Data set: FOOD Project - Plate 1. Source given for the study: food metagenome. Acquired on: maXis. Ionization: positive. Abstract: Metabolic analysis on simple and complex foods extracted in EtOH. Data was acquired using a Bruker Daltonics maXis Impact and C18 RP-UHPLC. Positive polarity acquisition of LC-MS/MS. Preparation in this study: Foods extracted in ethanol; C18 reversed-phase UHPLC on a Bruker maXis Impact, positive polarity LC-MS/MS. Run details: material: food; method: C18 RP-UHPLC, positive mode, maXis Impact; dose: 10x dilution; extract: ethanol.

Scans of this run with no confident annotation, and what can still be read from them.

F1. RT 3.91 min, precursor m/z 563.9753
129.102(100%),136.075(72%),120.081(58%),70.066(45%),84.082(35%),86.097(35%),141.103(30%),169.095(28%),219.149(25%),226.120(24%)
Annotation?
Fragments with one fitting formula: 141.103 C7H13N2O+, 129.102 C6H13N2O+, 120.081 C8H10N+, 86.097 C5H12N+, 84.082 C5H10N+. Possible markers: 120.081 (phenylalanine immonium), 86.097 (leucine or isoleucine immonium), 84.082 (lysine or pipecolate immonium).

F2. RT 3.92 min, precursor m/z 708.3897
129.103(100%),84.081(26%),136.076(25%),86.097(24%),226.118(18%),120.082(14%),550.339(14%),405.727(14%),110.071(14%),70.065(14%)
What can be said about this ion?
Fragments with one fitting formula: 136.076 C8H10NO+, 129.103 C6H13N2O+, 120.082 C8H10N+, 110.071 C5H8N3+, 86.097 C5H12N+, 84.081 C5H10N+, 70.065 C4H8N+. Possible markers: 136.076 (tyrosine immonium), 86.097 (leucine or isoleucine immonium), 84.081 (lysine or pipecolate immonium).

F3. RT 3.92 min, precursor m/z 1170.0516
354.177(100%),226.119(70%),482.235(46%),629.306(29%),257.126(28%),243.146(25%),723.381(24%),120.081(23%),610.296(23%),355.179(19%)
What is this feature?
Fragments with one fitting formula: 120.081 C8H10N+. Possible markers: 120.081 (phenylalanine immonium).

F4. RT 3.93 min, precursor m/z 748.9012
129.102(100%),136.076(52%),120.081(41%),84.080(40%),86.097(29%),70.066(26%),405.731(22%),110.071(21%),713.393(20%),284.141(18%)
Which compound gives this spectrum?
Fragments with one fitting formula: 136.076 C8H10NO+, 120.081 C8H10N+, 84.080 C5H10N+, 70.066 C4H8N+. Possible markers: 136.076 (tyrosine immonium), 120.081 (phenylalanine immonium), 84.080 (lysine or pipecolate immonium).

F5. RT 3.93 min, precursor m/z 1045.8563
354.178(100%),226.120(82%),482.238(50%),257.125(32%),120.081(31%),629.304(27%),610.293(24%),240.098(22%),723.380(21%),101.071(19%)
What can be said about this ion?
Fragments with one fitting formula: 120.081 C8H10N+, 101.071 C4H9N2O+. Possible markers: 120.081 (phenylalanine immonium).

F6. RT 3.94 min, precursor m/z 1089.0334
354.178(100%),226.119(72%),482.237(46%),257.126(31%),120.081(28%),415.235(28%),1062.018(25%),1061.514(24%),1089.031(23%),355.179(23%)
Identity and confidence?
Fragments with one fitting formula: 120.081 C8H10N+. Possible markers: 120.081 (phenylalanine immonium).

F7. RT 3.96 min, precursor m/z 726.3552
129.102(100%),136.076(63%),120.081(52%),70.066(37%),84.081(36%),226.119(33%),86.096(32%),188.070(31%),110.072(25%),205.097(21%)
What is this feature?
Fragments with one fitting formula: 136.076 C8H10NO+, 129.102 C6H13N2O+, 120.081 C8H10N+, 86.096 C5H12N+, 84.081 C5H10N+, 70.066 C4H8N+. Possible markers: 136.076 (tyrosine immonium), 120.081 (phenylalanine immonium), 86.096 (leucine or isoleucine immonium).

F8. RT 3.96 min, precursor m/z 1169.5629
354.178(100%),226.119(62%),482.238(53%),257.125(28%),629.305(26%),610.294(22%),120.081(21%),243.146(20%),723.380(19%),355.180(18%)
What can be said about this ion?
Fragments with one fitting formula: 120.081 C8H10N+. Possible markers: 120.081 (phenylalanine immonium).

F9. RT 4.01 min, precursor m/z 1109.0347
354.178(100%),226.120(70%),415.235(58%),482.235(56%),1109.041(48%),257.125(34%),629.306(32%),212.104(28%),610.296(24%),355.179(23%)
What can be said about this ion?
No annotation.

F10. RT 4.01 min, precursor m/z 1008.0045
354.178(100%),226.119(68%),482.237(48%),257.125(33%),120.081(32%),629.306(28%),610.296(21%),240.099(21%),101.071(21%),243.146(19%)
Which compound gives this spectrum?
Fragments with one fitting formula: 120.081 C8H10N+, 101.071 C4H9N2O+. Possible markers: 120.081 (phenylalanine immonium).

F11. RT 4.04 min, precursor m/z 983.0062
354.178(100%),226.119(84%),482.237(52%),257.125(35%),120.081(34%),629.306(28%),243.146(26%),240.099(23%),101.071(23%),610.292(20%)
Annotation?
Fragments with one fitting formula: 120.081 C8H10N+, 101.071 C4H9N2O+. Possible markers: 120.081 (phenylalanine immonium).

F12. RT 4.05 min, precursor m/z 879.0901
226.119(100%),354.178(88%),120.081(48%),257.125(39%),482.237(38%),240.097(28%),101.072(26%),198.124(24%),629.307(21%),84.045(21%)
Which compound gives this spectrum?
Fragments with one fitting formula: 120.081 C8H10N+, 101.072 C4H9N2O+. Possible markers: 120.081 (phenylalanine immonium).

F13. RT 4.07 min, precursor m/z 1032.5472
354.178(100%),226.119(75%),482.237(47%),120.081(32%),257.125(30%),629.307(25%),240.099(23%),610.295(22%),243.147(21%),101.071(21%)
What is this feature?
Fragments with one fitting formula: 120.081 C8H10N+, 101.071 C4H9N2O+. Possible markers: 120.081 (phenylalanine immonium).

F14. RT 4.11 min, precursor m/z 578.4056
578.407(100%) C33H56NO7+ (precursor),255.211(13%) C19H27+,560.394(7%) C33H54NO6+ (H2O lost),161.133(4%) C12H17+,435.275(4%) C25H39O6+ (C8H17NO lost),256.215(3%),561.399(3%),273.222(2%) C19H29O+,114.091(2%) C6H12NO+,147.118(2%) C11H15+
Identity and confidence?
[M+H]+ of C33H55NO7; probably CC1CCC2(NC1)OC1CC3C4CCC5CC(OC6OC(CO)C(O)C(O)C6O)CCC5(C)C4CCC3(C)C1C2C or a near isomer. Class: Steroids and steroid derivatives. (p = 0.71).
Structure candidates for C33H55NO7 [M+H]+, most likely first: 71% CC1CCC2(NC1)OC1CC3C4CCC5CC(OC6OC(CO)C(O)C(O)C6O)CCC5(C)C4CCC3(C)C1C2C; 29% something else

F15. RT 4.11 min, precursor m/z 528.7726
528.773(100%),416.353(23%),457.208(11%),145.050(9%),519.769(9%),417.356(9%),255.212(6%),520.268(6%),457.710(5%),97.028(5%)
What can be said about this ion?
Fragments with one fitting formula: 97.028 C5H5O2+.

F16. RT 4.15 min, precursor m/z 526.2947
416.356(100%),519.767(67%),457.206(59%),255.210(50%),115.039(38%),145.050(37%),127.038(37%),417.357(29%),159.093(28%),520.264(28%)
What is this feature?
Fragments with one fitting formula: 145.050 C6H9O4+, 115.039 C5H7O3+.

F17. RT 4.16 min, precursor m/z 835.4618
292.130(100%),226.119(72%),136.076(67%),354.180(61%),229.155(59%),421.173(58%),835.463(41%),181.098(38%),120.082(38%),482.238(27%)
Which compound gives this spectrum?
Fragments with one fitting formula: 136.076 C8H10NO+. Possible markers: 136.076 (tyrosine immonium).

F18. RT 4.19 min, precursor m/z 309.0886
263.082(100%) C16H11N2O2+ (CH2O2 lost),206.084(20%) C14H10N2+•,264.086(17%),281.095(10%),235.087(10%) C15H11N2O+ (C2H2O3 lost),207.090(7%),234.079(7%),309.087(4%) C17H13N2O4+ (precursor),217.077(4%),205.077(3%)
Which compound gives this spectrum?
Likely Flazin, O=C(O)c1cc2c([nH]c3ccccc32)c(-c2ccc(CO)o2)n1 (C17H12N2O4, [M+H]+). Class: Harmala alkaloids. (p = 0.81).
Structure candidates for C17H12N2O4 [M+H]+, most likely first: 81% Flazin, O=C(O)c1cc2c([nH]c3ccccc32)c(-c2ccc(CO)o2)n1; 19% something else

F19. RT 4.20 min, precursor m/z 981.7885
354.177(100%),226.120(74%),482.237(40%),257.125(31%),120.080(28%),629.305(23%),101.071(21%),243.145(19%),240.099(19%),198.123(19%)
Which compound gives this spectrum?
Fragments with one fitting formula: 101.071 C4H9N2O+.

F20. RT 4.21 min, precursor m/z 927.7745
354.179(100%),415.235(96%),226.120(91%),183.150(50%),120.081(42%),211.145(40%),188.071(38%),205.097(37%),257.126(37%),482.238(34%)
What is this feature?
Fragments with one fitting formula: 120.081 C8H10N+. Possible markers: 120.081 (phenylalanine immonium).

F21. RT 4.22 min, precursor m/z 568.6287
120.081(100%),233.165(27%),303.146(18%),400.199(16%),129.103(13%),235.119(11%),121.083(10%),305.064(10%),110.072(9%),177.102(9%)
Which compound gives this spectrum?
Fragments with one fitting formula: 129.103 C6H13N2O+, 120.081 C8H10N+. Possible markers: 120.081 (phenylalanine immonium).

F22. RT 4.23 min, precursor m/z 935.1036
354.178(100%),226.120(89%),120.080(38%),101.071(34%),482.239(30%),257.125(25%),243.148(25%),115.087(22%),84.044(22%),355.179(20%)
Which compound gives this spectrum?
Fragments with one fitting formula: 120.080 C8H10N+, 115.087 C5H11N2O+, 101.071 C4H9N2O+, 84.044 C4H6NO+. Possible markers: 120.080 (phenylalanine immonium), 84.044 (glutamate or glutamine fragment).

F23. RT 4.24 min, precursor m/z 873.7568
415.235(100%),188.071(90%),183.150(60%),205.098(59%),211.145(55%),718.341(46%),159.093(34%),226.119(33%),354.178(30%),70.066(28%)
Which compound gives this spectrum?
Fragments with one fitting formula: 159.093 C10H11N2+, 70.066 C4H8N+. Possible markers: 159.093 (tryptophan immonium), 70.066 (proline immonium).

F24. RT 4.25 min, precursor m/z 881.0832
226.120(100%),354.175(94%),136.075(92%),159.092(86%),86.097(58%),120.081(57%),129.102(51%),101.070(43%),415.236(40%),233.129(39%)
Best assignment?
Fragments with one fitting formula: 159.092 C10H11N2+, 129.102 C6H13N2O+, 120.081 C8H10N+, 86.097 C5H12N+. Possible markers: 159.092 (tryptophan immonium), 120.081 (phenylalanine immonium), 86.097 (leucine or isoleucine immonium).

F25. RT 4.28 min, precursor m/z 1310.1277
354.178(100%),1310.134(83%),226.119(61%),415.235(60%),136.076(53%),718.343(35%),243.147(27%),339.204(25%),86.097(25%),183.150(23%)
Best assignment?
Fragments with one fitting formula: 136.076 C8H10NO+, 86.097 C5H12N+. Possible markers: 136.076 (tyrosine immonium), 86.097 (leucine or isoleucine immonium).

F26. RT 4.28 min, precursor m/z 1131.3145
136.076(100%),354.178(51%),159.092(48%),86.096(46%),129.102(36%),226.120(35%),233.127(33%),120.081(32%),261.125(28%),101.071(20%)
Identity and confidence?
Fragments with one fitting formula: 159.092 C10H11N2+, 136.076 C8H10NO+, 129.102 C6H13N2O+, 120.081 C8H10N+, 101.071 C4H9N2O+, 86.096 C5H12N+. Possible markers: 159.092 (tryptophan immonium), 136.076 (tyrosine immonium), 120.081 (phenylalanine immonium).

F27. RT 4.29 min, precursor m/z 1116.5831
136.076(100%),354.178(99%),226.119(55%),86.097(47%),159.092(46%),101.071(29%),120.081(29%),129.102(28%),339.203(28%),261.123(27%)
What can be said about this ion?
Fragments with one fitting formula: 159.092 C10H11N2+, 136.076 C8H10NO+, 129.102 C6H13N2O+, 120.081 C8H10N+, 101.071 C4H9N2O+, 86.097 C5H12N+. Possible markers: 159.092 (tryptophan immonium), 136.076 (tyrosine immonium), 120.081 (phenylalanine immonium).

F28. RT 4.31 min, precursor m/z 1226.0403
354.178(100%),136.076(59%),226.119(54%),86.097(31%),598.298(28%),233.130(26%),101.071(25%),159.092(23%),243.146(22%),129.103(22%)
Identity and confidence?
Fragments with one fitting formula: 159.092 C10H11N2+, 136.076 C8H10NO+, 129.103 C6H13N2O+, 101.071 C4H9N2O+, 86.097 C5H12N+. Possible markers: 159.092 (tryptophan immonium), 136.076 (tyrosine immonium), 86.097 (leucine or isoleucine immonium).

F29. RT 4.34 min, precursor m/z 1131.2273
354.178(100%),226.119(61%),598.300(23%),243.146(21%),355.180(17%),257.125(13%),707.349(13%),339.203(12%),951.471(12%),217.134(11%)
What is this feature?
Not annotated.

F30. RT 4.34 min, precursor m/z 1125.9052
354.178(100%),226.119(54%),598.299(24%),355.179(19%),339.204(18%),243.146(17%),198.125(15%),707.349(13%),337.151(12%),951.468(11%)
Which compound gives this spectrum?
Not annotated.

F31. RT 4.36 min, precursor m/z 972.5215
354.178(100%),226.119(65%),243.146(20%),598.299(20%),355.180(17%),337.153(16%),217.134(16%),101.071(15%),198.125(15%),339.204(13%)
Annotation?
Fragments with one fitting formula: 101.071 C4H9N2O+.

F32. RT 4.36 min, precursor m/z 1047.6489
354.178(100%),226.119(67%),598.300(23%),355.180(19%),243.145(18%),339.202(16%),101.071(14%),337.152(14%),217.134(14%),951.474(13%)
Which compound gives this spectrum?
Fragments with one fitting formula: 101.071 C4H9N2O+.

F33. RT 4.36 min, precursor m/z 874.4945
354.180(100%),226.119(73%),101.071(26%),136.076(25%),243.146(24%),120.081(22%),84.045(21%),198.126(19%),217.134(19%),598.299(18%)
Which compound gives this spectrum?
Fragments with one fitting formula: 136.076 C8H10NO+, 120.081 C8H10N+, 101.071 C4H9N2O+, 84.045 C4H6NO+. Possible markers: 136.076 (tyrosine immonium), 120.081 (phenylalanine immonium), 84.045 (glutamate or glutamine fragment).

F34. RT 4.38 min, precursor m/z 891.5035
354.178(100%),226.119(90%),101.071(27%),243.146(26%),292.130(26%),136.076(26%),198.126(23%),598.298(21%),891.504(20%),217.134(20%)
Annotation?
Fragments with one fitting formula: 136.076 C8H10NO+, 101.071 C4H9N2O+. Possible markers: 136.076 (tyrosine immonium).
